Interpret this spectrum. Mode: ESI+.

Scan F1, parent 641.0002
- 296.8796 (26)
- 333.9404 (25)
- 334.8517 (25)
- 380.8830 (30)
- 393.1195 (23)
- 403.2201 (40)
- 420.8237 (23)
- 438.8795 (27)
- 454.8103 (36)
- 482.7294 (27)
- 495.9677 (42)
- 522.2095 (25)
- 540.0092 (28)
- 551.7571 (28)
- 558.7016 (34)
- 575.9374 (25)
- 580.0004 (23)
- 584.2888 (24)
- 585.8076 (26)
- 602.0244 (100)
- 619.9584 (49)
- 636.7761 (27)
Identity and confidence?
Likely inorganic or metal-containing ion. Confidence 0.65. Observed at 1.0 min.

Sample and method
Instrument: maXis
Study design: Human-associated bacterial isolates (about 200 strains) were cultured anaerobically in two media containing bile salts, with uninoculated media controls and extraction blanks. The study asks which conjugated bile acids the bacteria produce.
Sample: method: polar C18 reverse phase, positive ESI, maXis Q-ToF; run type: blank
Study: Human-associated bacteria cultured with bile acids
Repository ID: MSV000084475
